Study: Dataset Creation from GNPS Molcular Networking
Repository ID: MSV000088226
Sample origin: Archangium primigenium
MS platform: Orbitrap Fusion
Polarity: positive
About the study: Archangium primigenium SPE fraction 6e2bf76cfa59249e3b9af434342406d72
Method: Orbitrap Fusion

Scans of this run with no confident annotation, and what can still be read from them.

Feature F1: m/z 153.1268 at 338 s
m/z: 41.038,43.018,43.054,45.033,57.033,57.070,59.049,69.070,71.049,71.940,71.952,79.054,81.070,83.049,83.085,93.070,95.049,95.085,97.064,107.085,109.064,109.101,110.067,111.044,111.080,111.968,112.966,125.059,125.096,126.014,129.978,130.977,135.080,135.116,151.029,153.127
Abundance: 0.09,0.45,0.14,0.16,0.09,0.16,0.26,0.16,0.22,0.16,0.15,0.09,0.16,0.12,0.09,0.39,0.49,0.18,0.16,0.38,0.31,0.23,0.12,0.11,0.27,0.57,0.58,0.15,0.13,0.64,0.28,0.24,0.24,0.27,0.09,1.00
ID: Fragments: 95.049 C6H7O+, 43.018 C2H3O+. Likely formula C10H16O ([M+H]+, ion C10H17O+). (p = 0.82)

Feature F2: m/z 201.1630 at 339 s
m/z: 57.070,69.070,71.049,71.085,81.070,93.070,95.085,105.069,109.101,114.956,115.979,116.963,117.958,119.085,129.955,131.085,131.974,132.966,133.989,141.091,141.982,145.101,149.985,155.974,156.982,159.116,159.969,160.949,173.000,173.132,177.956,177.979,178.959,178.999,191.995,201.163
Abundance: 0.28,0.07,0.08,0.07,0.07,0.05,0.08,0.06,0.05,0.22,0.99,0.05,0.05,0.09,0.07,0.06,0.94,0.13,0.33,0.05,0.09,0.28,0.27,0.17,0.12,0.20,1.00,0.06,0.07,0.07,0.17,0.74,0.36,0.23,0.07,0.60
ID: Main product ions: 145.101 C11H13+, 57.070 C4H9+. Best ion formula, uncertain: C15H21+. Some main peaks are unassigned, so the spectrum may be mixed.

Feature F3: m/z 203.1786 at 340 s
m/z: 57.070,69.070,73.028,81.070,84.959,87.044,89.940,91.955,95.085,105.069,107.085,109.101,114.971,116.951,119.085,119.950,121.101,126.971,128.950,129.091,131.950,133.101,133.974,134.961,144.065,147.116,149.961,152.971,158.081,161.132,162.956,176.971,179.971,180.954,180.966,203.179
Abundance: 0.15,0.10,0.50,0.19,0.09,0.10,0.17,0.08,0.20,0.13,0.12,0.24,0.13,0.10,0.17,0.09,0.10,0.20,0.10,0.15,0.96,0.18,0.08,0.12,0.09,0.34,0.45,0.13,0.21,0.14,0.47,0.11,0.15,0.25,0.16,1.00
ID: The ion is C15H23+. Some main peaks are unassigned, so the spectrum may be mixed.

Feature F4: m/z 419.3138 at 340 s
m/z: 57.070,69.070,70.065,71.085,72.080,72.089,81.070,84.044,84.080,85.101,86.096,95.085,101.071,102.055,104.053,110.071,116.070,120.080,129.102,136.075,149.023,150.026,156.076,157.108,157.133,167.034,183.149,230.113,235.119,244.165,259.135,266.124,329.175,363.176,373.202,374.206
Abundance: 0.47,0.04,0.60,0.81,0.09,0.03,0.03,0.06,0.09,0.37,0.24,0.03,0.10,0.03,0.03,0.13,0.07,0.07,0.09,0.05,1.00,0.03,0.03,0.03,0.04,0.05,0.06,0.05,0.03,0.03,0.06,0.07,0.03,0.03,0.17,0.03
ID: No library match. Formula: undetermined. Small ions: 129.102 C6H13N2O+, 110.071 C5H8N3+, 101.071 C4H9N2O+, 86.096 C5H12N+, 85.101 C6H13+, 71.085 C5H11+, 70.065 C4H8N+, 57.070 C4H9+.

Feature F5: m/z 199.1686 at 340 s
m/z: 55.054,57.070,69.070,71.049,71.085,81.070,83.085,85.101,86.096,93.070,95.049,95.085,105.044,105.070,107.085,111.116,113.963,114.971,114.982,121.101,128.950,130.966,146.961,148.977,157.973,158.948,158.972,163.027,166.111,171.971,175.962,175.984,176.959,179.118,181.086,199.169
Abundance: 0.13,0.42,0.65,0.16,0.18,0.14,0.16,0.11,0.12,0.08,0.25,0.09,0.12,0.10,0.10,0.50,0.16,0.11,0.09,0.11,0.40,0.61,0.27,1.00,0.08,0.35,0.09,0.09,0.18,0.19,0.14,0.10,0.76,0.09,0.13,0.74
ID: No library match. Formula: undetermined. Small ions: 111.116 C8H15+, 83.085 C6H11+, 81.070 C6H9+, 71.085 C5H11+, 71.049 C4H7O+, 69.070 C5H9+, 57.070 C4H9+, 55.054 C4H7+.

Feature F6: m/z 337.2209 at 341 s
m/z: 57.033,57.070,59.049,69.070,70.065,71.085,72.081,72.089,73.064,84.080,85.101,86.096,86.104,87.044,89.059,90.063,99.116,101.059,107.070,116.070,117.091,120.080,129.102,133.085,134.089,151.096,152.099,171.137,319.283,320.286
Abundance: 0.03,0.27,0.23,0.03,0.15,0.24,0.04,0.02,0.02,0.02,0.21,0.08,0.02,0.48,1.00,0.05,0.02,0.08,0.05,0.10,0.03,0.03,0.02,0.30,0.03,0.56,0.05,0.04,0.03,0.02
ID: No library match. Formula: undetermined. Small ions: 151.096 C6H15O4+, 133.085 C6H13O3+, 89.059 C4H9O2+, 87.044 C4H7O2+, 85.101 C6H13+, 71.085 C5H11+, 59.049 C3H7O+, 57.070 C4H9+.

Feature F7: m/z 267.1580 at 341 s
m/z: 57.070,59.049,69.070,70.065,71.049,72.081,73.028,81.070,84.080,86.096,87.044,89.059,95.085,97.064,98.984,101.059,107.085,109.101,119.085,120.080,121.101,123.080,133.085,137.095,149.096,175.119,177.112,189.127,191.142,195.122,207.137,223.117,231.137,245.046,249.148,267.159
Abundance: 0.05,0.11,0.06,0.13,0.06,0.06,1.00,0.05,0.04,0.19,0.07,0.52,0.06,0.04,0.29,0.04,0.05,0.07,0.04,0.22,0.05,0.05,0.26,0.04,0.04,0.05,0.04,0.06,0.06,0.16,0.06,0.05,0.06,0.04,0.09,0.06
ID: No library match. Formula: undetermined. Small ions: 133.085 C6H13O3+, 120.080 C8H10N+, 89.059 C4H9O2+, 87.044 C4H7O2+, 86.096 C5H12N+, 73.028 C3H5O2+, 70.065 C4H8N+, 59.049 C3H7O+.

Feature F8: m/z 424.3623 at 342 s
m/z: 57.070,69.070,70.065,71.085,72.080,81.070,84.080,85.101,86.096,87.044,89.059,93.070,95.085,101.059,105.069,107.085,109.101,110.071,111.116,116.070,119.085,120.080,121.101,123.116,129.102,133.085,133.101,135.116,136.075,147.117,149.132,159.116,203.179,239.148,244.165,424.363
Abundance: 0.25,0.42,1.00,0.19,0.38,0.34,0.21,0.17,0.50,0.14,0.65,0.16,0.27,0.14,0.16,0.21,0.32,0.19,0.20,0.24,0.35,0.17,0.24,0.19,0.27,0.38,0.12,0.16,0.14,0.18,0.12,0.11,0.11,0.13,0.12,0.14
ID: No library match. Formula: undetermined. Small ions: 133.085 C6H13O3+, 119.085 C9H11+, 89.059 C4H9O2+, 86.096 C5H12N+, 81.070 C6H9+, 72.080 C4H10N+, 70.065 C4H8N+, 69.070 C5H9+.

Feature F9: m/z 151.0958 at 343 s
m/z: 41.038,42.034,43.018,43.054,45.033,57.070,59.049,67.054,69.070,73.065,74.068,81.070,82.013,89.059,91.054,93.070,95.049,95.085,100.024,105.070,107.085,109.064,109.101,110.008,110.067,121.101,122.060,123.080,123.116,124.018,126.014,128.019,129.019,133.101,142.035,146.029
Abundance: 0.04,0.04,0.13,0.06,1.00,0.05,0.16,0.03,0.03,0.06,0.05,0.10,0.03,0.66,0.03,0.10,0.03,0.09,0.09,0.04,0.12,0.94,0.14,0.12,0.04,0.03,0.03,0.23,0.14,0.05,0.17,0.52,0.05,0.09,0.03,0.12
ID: The ion is C6H15O4+. May be an in-source fragment.

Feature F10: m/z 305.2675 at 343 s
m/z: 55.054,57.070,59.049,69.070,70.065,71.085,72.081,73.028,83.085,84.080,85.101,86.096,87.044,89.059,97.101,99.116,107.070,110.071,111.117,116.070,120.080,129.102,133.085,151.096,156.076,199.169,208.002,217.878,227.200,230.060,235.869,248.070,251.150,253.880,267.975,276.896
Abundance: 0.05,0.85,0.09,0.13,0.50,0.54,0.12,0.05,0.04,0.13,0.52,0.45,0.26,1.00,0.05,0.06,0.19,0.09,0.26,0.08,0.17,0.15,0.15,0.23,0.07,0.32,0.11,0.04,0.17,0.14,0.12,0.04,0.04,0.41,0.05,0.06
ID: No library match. Formula: undetermined. Small ions: 151.096 C6H15O4+, 89.059 C4H9O2+, 87.044 C4H7O2+, 86.096 C5H12N+, 85.101 C6H13+, 71.085 C5H11+, 70.065 C4H8N+, 57.070 C4H9+.

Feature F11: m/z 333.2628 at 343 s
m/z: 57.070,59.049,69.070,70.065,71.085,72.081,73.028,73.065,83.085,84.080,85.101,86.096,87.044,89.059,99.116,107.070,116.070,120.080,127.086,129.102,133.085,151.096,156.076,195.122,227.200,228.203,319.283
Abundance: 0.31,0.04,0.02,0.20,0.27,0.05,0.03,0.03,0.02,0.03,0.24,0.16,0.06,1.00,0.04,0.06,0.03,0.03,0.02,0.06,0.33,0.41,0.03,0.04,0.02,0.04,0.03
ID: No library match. Formula: undetermined. Small ions: 151.096 C6H15O4+, 133.085 C6H13O3+, 89.059 C4H9O2+, 86.096 C5H12N+, 85.101 C6H13+, 71.085 C5H11+, 70.065 C4H8N+, 57.070 C4H9+.

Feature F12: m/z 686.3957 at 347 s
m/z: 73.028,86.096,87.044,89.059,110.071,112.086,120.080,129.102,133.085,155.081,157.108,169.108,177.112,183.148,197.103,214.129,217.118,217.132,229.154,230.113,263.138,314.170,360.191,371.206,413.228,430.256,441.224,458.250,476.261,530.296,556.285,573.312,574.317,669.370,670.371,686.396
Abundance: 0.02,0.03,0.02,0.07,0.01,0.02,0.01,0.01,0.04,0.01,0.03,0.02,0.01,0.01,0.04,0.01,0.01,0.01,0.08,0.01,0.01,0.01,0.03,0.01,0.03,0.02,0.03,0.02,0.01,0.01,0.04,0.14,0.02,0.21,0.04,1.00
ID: Peaks explained: 669.370 C33H49N8O7+, 573.312 C27H41N8O6+. Likely formula C33H51N9O7 ([M+H]+, ion C33H52N9O7+). (p = 0.72)

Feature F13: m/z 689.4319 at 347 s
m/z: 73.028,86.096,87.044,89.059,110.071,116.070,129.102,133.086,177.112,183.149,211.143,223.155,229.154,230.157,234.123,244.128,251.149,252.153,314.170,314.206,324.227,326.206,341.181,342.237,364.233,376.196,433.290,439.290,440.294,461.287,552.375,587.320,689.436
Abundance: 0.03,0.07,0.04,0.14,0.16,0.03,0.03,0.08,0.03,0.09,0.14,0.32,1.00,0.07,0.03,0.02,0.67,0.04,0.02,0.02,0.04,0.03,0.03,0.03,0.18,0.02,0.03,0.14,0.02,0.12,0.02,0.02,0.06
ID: [M+H]+ of C34H56N8O7; a weak lead is CC(C)CC(N)C(=O)NC(Cc1cnc[nH]1)C(=O)NC(CC(C)C)C(=O)N1CCCC1C(=O)NC(CC(C)C)C(=O)N1CCCC1C(=O)O or something close to it. Likely class: Polypeptides. (p = 0.52).
Ranked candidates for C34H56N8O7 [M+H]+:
- CC(C)CC(N)C(=O)NC(Cc1cnc[nH]1)C(=O)NC(CC(C)C)C(=O)N1CCCC1C(=O)NC(CC(C)C)C(=O)N1CCCC1C(=O)O, p=0.20
- other, p=0.80

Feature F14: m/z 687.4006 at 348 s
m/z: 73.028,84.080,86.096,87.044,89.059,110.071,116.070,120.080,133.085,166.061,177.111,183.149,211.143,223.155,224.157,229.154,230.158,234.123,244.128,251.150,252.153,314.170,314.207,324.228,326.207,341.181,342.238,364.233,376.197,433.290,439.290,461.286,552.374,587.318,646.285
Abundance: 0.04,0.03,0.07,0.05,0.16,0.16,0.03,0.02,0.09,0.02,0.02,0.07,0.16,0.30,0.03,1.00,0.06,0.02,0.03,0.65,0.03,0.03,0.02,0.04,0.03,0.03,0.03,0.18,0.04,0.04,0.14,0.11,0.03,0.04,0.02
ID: Best ion formula, uncertain: C33H52N9O7+. The selected precursor is its M+1 isotope peak. (p = 0.62)

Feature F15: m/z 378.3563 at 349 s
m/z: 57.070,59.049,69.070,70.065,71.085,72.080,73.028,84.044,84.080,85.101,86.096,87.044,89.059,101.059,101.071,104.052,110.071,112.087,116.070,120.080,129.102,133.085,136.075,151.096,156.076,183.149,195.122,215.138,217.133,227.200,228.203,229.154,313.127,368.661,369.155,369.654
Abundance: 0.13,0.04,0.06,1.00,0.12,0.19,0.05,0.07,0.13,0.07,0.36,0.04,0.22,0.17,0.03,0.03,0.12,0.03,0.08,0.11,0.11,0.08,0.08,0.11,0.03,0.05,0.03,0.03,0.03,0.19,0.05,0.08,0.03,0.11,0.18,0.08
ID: Best ion formula, uncertain: C21H48NO4+. The call may need more than this one scan. (p = 0.64)

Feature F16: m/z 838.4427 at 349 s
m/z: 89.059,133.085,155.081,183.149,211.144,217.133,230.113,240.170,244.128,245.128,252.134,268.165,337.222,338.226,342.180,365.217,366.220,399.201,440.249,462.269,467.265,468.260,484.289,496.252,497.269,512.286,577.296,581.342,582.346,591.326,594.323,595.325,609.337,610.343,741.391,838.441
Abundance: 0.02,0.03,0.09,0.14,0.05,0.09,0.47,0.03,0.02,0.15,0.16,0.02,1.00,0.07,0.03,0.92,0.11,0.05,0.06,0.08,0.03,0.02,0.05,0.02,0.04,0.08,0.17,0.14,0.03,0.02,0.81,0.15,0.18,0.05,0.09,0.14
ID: [M+H]+ of C41H59N9O10; a weak lead is CCC(C)C(NC(=O)C1CCCN1C(=O)CNC(=O)C1CCCN1C(=O)C(Cc1ccccc1)NC(=O)C1CCCN1)C(=O)N1CCCC1C(=O)NC(CC(N)=O)C(=O)O or something close to it. (p = 0.52).
Ranked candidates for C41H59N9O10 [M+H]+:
- CCC(C)C(NC(=O)C1CCCN1C(=O)CNC(=O)C1CCCN1C(=O)C(Cc1ccccc1)NC(=O)C1CCCN1)C(=O)N1CCCC1C(=O)NC(CC(N)=O)C(=O)O, p=0.52
- CC(C)CC(NC(=O)C1CCCN1C(=O)CNC(=O)C1CCCN1C(=O)C(Cc1ccccc1)NC(=O)C1CCCN1)C(=O)N1CCCC1C(=O)NC(CC(N)=O)C(=O)O (in silico), p=0.05
- other, p=0.43
